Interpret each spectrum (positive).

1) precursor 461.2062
{"ions": [[153.0536,8,"C6H10NaO3+"],[171.9921,6],[193.0283,11,"C11H6NaO2+"],[215.9022,5],[220.1230,7],[223.9635,8],[240.0848,6],[241.8877,5],[242.1025,100,"C9H17NNaO5+"],[243.0918,5,"C15H12N2Na+"],[245.1233,6],[253.0632,8],[276.0691,8,"C17H10NO3+"],[287.0489,6],[304.0129,7],[309.8744,8],[317.9352,11],[329.1533,8],[332.0069,6],[342.1725,8,"C20H24NO4+"],[357.4304,7],[362.1514,8],[374.9343,7],[379.1091,8],[383.9398,10],[403.3287,8],[417.9740,7],[431.0671,10],[433.1921,5],[442.1580,5],[446.0427,7],[454.8148,5],[458.1774,9],[461.2012,7]]}
Assignment: Tentative composition C25H30N2NaO5+. Estimated probability 0.53. It comes off at 1.7 min.

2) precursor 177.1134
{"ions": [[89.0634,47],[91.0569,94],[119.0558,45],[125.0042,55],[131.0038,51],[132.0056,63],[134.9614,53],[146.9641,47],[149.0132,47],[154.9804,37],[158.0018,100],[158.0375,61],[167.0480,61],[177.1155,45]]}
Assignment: Tentative composition C8H17O4+. Possibly formed in the source. Much of the strong signal is not assigned to this ion. It comes off at 1.7 min.

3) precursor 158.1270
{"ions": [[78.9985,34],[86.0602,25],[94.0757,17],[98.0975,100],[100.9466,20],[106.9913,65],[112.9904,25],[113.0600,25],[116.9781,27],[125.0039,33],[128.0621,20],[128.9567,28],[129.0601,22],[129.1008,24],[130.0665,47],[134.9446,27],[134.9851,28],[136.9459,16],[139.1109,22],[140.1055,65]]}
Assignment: Fragments with one fitting formula: 86.0602 C4H8NO+. It comes off at 2.0 min.

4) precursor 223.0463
{"ions": [[79.0584,5],[81.0750,8],[82.0724,7],[83.0510,5],[85.0660,6,"C5H9O+"],[87.0282,7],[93.0741,11],[95.0890,8],[101.0441,26],[111.0324,8],[111.0791,7],[115.0621,6],[119.0496,14,"C8H7O+"],[125.0399,5],[127.0582,7,"C7H11S+ (CH4O3S lost)"],[128.1057,5],[146.0643,5],[153.0356,4],[159.0298,10],[161.0336,5],[175.0266,6,"C7H11OS2+ (CH4O2 lost)"],[177.0424,100,"C7H13OS2+ (CH2O2 lost)"],[178.1212,7],[179.0394,7],[192.0045,8],[199.0501,10],[199.1277,6],[200.1116,6],[203.0069,9],[205.0367,38,"C8H13O2S2+ (H2O lost)"],[206.0439,5],[206.1955,4],[213.0409,6],[221.2820,4],[223.0479,66,"precursor"]]}
Assignment: Tentative composition C8H15O3S2+. This spectrum alone may not be enough to confirm it. Estimated probability 0.83. It comes off at 2.8 min.
Candidates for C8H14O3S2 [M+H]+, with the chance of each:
- O=C(O)C(O)CCCC1CCSS1 (in silico): 0.11
- 5-(1-oxodithiolan-3-yl)pentanoic acid, O=C(O)CCCCC1CC[S+]([O-])S1: 0.05
- 2-(dithiolan-4-yl)-2-hydroxypentanoic acid, CCCC(O)(C(=O)O)C1CSSC1: 0.03
- other: 0.81

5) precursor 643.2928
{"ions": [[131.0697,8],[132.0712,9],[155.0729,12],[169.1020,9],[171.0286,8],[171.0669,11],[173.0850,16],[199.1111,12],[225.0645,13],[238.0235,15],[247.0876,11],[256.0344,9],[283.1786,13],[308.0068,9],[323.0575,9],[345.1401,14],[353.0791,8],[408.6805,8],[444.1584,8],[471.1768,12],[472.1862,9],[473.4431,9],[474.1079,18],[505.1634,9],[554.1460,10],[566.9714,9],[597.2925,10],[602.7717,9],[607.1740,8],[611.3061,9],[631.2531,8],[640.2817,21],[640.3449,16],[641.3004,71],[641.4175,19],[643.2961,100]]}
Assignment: Losses from the precursor: CH2O2 to 597.2925. Fragments with one fitting formula: 169.1020 C13H13+. It comes off at 3.1 min.

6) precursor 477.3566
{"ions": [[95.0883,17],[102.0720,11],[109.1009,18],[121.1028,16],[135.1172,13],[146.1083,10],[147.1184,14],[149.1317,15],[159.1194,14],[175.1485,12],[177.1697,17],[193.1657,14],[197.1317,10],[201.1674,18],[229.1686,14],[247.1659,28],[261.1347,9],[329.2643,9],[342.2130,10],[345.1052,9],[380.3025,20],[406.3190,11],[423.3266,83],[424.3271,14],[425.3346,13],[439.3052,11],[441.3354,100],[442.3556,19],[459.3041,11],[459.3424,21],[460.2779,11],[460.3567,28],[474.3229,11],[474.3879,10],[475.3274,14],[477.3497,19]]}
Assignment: Tentative composition C29H49O5+. This scan alone may not settle the call. It comes off at 4.7 min.

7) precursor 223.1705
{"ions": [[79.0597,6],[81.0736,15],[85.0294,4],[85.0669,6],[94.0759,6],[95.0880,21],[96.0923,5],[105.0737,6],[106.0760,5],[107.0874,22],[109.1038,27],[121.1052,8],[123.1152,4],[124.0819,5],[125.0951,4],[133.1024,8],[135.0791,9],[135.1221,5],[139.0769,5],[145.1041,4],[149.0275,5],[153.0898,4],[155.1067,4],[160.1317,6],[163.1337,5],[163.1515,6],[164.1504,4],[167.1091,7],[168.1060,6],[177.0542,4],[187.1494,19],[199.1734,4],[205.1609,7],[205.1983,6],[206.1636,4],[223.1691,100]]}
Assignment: Losses from the precursor: H2O to 205.1609, 2 H2O to 187.1494, C4H8 to 167.1091, C2H4O2 to 163.1515. Fragments with one fitting formula: 85.0294 C4H5O2+. It comes off at 4.7 min.

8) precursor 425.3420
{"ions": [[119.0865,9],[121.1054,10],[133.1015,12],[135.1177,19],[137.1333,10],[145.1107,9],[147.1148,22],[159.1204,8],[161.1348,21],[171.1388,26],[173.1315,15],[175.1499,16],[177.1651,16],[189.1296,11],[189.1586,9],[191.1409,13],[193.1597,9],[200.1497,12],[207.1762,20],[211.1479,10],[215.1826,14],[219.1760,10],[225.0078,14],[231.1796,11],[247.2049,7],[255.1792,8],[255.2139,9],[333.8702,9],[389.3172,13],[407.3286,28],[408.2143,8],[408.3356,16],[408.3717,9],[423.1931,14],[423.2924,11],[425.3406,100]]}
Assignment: Fragments with one fitting formula: 137.1333 C10H17+, 135.1177 C10H15+, 119.0865 C9H11+. It comes off at 5.0 min.

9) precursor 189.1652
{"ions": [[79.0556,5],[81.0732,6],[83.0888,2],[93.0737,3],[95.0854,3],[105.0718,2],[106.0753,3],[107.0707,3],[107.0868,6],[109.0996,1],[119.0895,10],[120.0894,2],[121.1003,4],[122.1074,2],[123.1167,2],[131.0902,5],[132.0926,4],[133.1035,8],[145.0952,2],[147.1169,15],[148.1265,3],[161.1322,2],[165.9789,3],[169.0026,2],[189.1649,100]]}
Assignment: Composition C14H21+; not identified further. This scan alone may not settle the call. It comes off at 5.1 min.

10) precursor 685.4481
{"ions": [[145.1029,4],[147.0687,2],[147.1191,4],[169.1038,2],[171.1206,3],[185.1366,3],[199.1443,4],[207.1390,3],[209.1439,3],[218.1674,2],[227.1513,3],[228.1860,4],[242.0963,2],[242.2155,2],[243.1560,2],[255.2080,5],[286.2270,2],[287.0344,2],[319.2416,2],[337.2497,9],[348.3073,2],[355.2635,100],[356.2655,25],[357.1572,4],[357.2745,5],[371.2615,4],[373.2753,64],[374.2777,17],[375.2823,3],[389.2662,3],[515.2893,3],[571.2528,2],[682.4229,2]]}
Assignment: Tentative composition C44H61O6+. This scan alone may not settle the call. It comes off at 5.3 min.

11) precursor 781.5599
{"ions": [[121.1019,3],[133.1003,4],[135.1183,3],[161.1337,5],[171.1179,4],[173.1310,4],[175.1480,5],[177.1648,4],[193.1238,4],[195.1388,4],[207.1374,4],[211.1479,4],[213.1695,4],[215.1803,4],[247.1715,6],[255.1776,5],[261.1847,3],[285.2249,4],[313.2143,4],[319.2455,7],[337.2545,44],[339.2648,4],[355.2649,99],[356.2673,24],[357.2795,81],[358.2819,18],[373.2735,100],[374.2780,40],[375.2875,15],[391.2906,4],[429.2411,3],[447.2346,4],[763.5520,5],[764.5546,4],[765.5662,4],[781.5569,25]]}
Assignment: Composition C48H77O8+; not identified further. This scan alone may not settle the call. It comes off at 5.5 min.

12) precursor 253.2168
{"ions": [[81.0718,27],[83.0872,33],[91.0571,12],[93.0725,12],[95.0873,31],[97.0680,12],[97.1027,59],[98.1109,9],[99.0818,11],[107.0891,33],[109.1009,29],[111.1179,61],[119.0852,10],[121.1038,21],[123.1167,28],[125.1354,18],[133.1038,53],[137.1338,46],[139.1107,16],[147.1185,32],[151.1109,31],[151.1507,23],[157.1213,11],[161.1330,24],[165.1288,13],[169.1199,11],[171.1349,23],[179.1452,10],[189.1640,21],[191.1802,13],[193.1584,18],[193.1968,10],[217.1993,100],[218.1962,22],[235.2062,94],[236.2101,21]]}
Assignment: Composition C16H29O2+; not identified further. This scan alone may not settle the call. It comes off at 5.6 min.

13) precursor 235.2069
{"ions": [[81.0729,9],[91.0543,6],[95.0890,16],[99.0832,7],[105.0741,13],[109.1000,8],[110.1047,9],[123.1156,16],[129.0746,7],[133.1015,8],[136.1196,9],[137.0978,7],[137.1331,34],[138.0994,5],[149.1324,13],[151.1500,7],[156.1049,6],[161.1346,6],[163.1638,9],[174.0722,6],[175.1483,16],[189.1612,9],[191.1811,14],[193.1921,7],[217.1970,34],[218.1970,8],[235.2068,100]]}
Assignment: Composition C16H27O+; not identified further. It comes off at 5.6 min.

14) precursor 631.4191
{"ions": [[133.0865,23],[133.1043,10],[145.1012,11],[157.1014,12],[159.1159,18],[169.1010,19],[171.1173,17,"C13H15+"],[183.1168,10],[185.1340,15,"C14H17+"],[187.1488,20,"C14H19+"],[197.1338,21,"C15H17+"],[199.1506,17,"C15H19+"],[201.1286,9,"C14H17O+"],[205.1584,12],[207.1758,16,"C14H23O+"],[211.1504,39,"C16H19+"],[215.1442,10,"C15H19O+"],[219.1736,10],[229.1596,27,"C16H21O+"],[377.2896,15],[395.2880,11],[417.3168,35],[435.3275,100,"C30H43O2+"],[436.3277,23],[453.3393,62,"C30H45O3+"],[454.3379,28],[455.3409,10],[477.3313,9],[495.3506,13,"C32H47O4+"],[513.3561,33],[553.3817,14],[554.3878,11,"C31H54O8+•"],[595.3950,14],[613.4071,21],[614.4089,14],[631.4205,19,"precursor"]]}
Assignment: Ion C37H59O8+, likely [M+H]+ of C37H58O8; structure open. This scan alone may not settle the call. Estimated probability 0.87. It comes off at 6.0 min.

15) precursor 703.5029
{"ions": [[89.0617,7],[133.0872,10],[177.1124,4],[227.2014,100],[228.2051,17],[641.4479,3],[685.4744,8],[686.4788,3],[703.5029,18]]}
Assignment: Ranked ion formulas (unconfirmed): C39H67N4O7+ 0.13. It comes off at 6.3 min.

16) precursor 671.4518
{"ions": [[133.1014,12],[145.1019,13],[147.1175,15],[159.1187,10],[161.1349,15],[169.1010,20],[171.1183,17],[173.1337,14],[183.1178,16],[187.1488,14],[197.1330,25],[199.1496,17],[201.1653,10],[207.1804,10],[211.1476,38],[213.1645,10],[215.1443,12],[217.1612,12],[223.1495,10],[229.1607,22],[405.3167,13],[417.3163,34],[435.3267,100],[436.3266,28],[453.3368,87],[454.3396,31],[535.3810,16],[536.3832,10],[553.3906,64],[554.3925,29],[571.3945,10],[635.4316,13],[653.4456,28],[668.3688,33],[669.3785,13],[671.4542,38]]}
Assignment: Ion C40H63O8+, likely [M+H]+ of C40H62O8; structure open. It comes off at 6.7 min.

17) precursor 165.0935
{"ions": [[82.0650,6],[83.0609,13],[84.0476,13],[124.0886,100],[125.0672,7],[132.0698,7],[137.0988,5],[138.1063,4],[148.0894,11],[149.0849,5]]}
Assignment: No annotation. It comes off at 9.3 min.

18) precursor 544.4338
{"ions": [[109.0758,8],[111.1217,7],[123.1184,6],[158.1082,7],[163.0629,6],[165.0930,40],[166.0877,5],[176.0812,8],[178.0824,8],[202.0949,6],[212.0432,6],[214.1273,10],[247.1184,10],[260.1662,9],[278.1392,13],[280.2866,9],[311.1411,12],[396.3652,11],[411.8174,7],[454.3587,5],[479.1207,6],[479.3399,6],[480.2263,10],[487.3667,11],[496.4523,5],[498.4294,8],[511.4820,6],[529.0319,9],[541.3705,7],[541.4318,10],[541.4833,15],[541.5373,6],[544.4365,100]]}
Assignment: Losses from the precursor: CH2O2 to 498.4294. Fragments with one fitting formula: 165.0930 C10H13O2+, 123.1184 C9H15+. It comes off at 9.7 min.

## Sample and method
Source: Homo sapiens
Mass spectrometer: maXis impact HD
Preparation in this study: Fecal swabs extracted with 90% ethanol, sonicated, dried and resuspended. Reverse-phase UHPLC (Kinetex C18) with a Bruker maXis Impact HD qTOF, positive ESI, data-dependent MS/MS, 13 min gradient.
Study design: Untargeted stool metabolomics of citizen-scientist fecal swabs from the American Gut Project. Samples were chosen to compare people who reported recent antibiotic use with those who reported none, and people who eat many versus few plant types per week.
Material: stool (fecal swab)
Extract: 90% ethanol-water
Method: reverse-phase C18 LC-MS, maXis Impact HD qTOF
Data set: American Gut Phase 1 - Metabolomics
